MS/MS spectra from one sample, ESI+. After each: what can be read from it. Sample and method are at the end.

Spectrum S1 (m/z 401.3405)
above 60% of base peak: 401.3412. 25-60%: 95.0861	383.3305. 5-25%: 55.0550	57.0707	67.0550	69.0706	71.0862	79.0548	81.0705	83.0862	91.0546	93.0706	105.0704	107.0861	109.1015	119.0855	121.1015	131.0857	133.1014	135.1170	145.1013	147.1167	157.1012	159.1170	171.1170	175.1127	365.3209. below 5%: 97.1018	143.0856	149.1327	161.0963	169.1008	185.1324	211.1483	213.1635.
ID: The ion is C27H45O2+. Class: Steroids and steroid derivatives. Estimated probability 1.00. Retention 2 s.
Peak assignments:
55.0550 C4H7+
57.0707 C4H9+
67.0550 C5H7+
69.0706 C5H9+
71.0862 C5H11+
79.0548 C6H7+
81.0705 C6H9+
83.0862 C6H11+
91.0546 C7H7+
93.0706 C7H9+
95.0861 C7H11+
97.1018 C7H13+
105.0704 C8H9+
107.0861 C8H11+
109.1015 C8H13+
119.0855 C9H11+
121.1015 C9H13+
131.0857 C10H11+
133.1014 C10H13+
135.1170 C10H15+
143.0856 C11H11+
145.1013 C11H13+
147.1167 C11H15+
149.1327 C11H17+
157.1012 C12H13+
159.1170 C12H15+
161.0963 C11H13O+
171.1170 C13H15+
175.1127 C12H15O+
185.1324 C14H17+
211.1483 C16H19+ loss of C11H26O2
365.3209 C27H41+ loss of 2 H2O
401.3412 C27H45O2+ (precursor)

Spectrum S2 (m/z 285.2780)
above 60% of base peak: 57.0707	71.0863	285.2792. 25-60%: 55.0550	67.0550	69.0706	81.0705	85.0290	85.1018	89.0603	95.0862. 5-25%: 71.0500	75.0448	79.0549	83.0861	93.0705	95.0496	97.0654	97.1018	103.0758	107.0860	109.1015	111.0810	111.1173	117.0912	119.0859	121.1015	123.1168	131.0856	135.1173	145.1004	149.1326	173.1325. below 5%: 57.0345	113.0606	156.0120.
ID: [M+H]+ of C18H36O2; a weak lead is stearic acid, CCCCCCCCCCCCCCCCCC(=O)O or something close to it. Class: Fatty Acyls. Estimated probability 0.51. Retention 2 s.
Structure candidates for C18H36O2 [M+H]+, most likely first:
stearic acid, CCCCCCCCCCCCCCCCCC(=O)O 51%
ethyl hexadecanoate, CCCCCCCCCCCCCCCC(=O)OCC 6%
other 43%
Peak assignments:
55.0550 C4H7+
57.0345 C3H5O+
57.0707 C4H9+
67.0550 C5H7+
69.0706 C5H9+
71.0500 C4H7O+
71.0863 C5H11+
75.0448 C3H7O2+
79.0549 C6H7+
81.0705 C6H9+
83.0861 C6H11+
85.1018 C6H13+
93.0705 C7H9+ loss of C11H28O2
95.0862 C7H11+ loss of C11H26O2
97.0654 C6H9O+ loss of C12H28O
97.1018 C7H13+ loss of C11H24O2
103.0758 C5H11O2+ loss of C13H26
107.0860 C8H11+ loss of C10H26O2
109.1015 C8H13+ loss of C10H24O2
111.0810 C7H11O+ loss of C11H26O
111.1173 C8H15+ loss of C10H22O2
117.0912 C6H13O2+ loss of C12H24
121.1015 C9H13+ loss of C9H24O2
123.1168 C9H15+ loss of C9H22O2
135.1173 C10H15+ loss of C8H22O2
149.1326 C11H17+ loss of C7H20O2
285.2792 C18H37O2+ (precursor)

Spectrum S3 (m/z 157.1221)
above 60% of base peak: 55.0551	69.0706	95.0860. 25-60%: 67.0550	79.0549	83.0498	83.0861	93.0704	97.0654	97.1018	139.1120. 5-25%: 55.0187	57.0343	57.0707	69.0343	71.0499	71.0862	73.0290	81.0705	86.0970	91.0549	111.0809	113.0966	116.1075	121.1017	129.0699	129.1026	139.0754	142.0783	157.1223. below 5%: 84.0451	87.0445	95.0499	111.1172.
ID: Precursor loses H2O to 139.1120, 2 H2O to 121.1017, C2H4O2 to 97.1018. Low-mass fragments fit 129.1026 C6H13N2O+, 116.1075 C6H14NO+, 113.0966 C7H13O+, 111.0809 C7H11O+, 97.1018 C7H13+, 97.0654 C6H9O+, 95.0860 C7H11+, 86.0970 C5H12N+, 83.0861 C6H11+, 83.0498 C5H7O+, 81.0705 C6H9+, 73.0290 C3H5O2+, 71.0862 C5H11+, 71.0499 C4H7O+, 69.0706 C5H9+, 69.0343 C4H5O+, 67.0550 C5H7+, 57.0707 C4H9+, 57.0343 C3H5O+, 55.0551 C4H7+, 55.0187 C3H3O+. No confident formula. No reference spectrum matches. Retention 3 s.

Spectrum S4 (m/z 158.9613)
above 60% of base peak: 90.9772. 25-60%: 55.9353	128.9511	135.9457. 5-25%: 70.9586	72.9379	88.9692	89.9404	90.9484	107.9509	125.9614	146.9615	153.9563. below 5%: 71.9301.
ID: Reads as inorganic or metal-containing ion. Estimated probability 0.80. Retention 14 s.

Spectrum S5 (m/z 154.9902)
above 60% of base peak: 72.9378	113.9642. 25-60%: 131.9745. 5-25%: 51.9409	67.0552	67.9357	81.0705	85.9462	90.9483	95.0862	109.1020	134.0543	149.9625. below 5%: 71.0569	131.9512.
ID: Reads as inorganic or metal-containing ion. Estimated probability 0.80. Retention 14 s.

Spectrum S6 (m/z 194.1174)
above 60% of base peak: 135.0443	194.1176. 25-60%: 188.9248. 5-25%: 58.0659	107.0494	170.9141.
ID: [M]+ of C11H16NO2; a weak lead is (4-carboxyphenyl)methyl-trimethylazanium, C[N+](C)(C)Cc1ccc(C(=O)O)cc1 or something close to it. Class: Benzene and substituted derivatives. Estimated probability 0.51. Retention 28 s.
Structure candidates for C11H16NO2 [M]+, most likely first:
(4-carboxyphenyl)methyl-trimethylazanium, C[N+](C)(C)Cc1ccc(C(=O)O)cc1 46%
(3-carboxyphenyl)methyl-trimethylazanium, C[N+](C)(C)Cc1cccc(C(=O)O)c1 3%
other 51%
Peak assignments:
58.0659 C3H8N+ loss of C8H8O2
107.0494 C7H7O+ loss of C4H9NO
135.0443 C8H7O2+ loss of C3H9N
194.1176 C11H16NO2+ (precursor)

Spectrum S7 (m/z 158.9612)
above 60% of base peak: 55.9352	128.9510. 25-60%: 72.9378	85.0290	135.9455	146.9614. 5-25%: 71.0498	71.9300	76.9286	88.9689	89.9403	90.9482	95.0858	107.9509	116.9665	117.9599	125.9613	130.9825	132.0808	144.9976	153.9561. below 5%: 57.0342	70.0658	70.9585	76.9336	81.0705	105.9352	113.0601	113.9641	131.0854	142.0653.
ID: Reads as inorganic or metal-containing ion. Estimated probability 0.80. Retention 33 s.

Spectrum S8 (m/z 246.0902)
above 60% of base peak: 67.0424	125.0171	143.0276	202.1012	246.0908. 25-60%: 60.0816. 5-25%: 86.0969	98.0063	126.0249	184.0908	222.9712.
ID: [M]+ of C9H16N3O3S; a weak lead is C[N+](C)(C)C(Cc1cnc(SO)[nH]1)C(=O)O or something close to it. Class: Carboxylic acids and derivatives. Estimated probability 0.51. Retention 33 s.
Structure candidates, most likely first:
C[N+](C)(C)C(C(=O)[O-])C(O)c1c[nH]c(=S)[nH]1 as [M+H]+ 27%
C[N+](C)(C)C(Cc1cnc(SO)[nH]1)C(=O)O as [M]+ 21%
other 52%
Peak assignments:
60.0816 C3H10N+ loss of C6H6N2O3S
86.0969 C5H12N+ loss of C4H4N2O3S
98.0063 C4H4NS+ loss of C5H12N2O3
125.0171 C5H5N2S+ loss of C4H11NO3
143.0276 C5H7N2OS+ loss of C4H9NO2
184.0908 C8H14N3S+ loss of CH2O3
202.1012 C8H16N3OS+ loss of CO2
246.0908 C9H16N3O3S+ (precursor)

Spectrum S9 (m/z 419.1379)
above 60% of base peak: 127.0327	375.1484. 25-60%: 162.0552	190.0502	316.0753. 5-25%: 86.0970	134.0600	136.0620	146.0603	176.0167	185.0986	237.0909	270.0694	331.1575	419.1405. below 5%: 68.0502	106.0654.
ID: Low-mass fragments fit 86.0970 C5H12N+. Tentative formulas, best first: C19H23N4O5S+ (score 0.21, explains 89%). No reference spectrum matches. Retention 34 s.

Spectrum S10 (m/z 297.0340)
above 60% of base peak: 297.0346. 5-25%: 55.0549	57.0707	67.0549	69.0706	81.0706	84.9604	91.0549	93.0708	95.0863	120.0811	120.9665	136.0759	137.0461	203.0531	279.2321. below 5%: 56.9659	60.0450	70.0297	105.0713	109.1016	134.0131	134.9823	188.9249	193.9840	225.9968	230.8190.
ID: Precursor loses C6H10O5 to 134.9823. Low-mass fragments fit 95.0863 C7H11+, 93.0708 C7H9+, 91.0549 C7H7+, 81.0706 C6H9+, 70.0297 C3H4NO+, 69.0706 C5H9+, 67.0549 C5H7+, 60.0450 C2H6NO+, 57.0707 C4H9+, 55.0549 C4H7+. No confident formula. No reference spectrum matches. Retention 35 s.

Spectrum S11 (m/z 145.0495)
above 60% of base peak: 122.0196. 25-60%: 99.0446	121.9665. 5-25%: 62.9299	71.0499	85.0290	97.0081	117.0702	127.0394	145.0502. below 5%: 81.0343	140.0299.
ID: The ion is C6H9O4+. Much of the strong signal is not assigned to this ion. Retention 35 s.

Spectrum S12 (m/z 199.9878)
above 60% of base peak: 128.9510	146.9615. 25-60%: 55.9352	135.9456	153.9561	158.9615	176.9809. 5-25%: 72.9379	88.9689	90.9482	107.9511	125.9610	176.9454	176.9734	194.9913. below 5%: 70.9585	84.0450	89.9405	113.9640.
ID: Reads as inorganic or metal-containing ion. Estimated probability 0.80. Retention 36 s.

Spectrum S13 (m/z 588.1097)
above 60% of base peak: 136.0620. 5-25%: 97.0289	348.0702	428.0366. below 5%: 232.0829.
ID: [M+H]+ of C17H27N5O14P2; probably CCOC1OC(COP(=O)(O)OP(=O)(O)OCC2OC(n3cnc4c(N)ncnc43)C(O)C2O)C(O)C1O or a near isomer. Class: Purine nucleotides. Estimated probability 0.70. Retention 38 s.
Structure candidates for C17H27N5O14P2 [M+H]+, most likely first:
CCOC1OC(COP(=O)(O)OP(=O)(O)OCC2OC(n3cnc4c(N)ncnc43)C(O)C2O)C(O)C1O 70%
other 30%
Peak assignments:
97.0289 C5H5O2+
136.0620 C5H6N5+

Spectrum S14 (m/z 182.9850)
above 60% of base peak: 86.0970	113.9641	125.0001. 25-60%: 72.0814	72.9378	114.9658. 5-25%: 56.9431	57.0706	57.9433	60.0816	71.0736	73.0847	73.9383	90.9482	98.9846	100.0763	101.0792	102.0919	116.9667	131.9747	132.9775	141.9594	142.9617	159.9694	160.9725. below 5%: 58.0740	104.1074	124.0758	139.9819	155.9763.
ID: Likely iron adduct ion: FeC5H7N2O2+. A better scan would help confirm this. Estimated probability 0.80. Retention 40 s.

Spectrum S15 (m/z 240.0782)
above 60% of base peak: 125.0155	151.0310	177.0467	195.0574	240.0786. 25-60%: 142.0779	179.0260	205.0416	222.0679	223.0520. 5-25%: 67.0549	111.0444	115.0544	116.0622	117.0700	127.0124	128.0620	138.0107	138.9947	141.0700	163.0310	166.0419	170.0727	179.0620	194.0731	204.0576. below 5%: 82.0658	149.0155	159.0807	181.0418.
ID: Tentatively Hydroxynorketamine, NC1(c2ccccc2Cl)CCCC(O)C1=O (C12H14ClNO2, [M+H]+). Class: Benzene and substituted derivatives. Estimated probability 0.70. Retention 40 s.
Structure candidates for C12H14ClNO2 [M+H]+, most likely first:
Hydroxynorketamine, NC1(c2ccccc2Cl)CCCC(O)C1=O 70%
2-amino-2-(2-chlorophenyl)-5-hydroxycyclohexan-1-one, NC1(c2ccccc2Cl)CCC(O)CC1=O 8%
other 22%
Peak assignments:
67.0549 C5H7+ loss of C7H8ClNO2
82.0658 C5H8N+ loss of C7H7ClO2
111.0444 C6H7O2+ loss of C6H8ClN
115.0544 C9H7+ loss of C3H8ClNO2
116.0622 C9H8+•
117.0700 C9H9+ loss of C3H6ClNO2
125.0155 C7H6Cl+ loss of C5H9NO2
138.0107 C7H5ClN+ loss of C5H10O2
138.9947 C7H4ClO+ loss of C5H11NO
141.0700 C11H9+ loss of CH6ClNO2
142.0779 C11H10+•
149.0155 C9H6Cl+ loss of C3H9NO2
151.0310 C9H8Cl+ loss of C3H7NO2
159.0807 C11H11O+ loss of CH4ClNO
163.0310 C10H8Cl+ loss of C2H7NO2
166.0419 C9H9ClN+ loss of C3H6O2
170.0727 C12H10O+•
177.0467 C11H10Cl+ loss of CH5NO2
179.0260 C10H8ClO+ loss of C2H7NO
179.0620 C11H12Cl+ loss of CH3NO2
181.0418 C10H10ClO+ loss of C2H5NO
194.0731 C11H13ClN+ loss of CH2O2
195.0574 C11H12ClO+ loss of CH3NO
204.0576 C12H11ClN+ loss of 2 H2O
205.0416 C12H10ClO+ loss of H2O + NH3
222.0679 C12H13ClNO+ loss of H2O
223.0520 C12H12ClO2+ loss of NH3
240.0786 C12H15ClNO2+ (precursor)

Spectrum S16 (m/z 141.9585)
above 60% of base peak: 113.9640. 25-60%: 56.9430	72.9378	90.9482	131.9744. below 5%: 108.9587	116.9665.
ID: Reads as inorganic or metal-containing ion. Estimated probability 0.80. Retention 41 s.

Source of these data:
Species: Mus musculus
MS platform: Q Exactive Plus
Method: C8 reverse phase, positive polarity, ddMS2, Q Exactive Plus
Treatment: uninfected control
Extract: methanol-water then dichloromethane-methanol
Health: healthy
Material: lung tissue
Study: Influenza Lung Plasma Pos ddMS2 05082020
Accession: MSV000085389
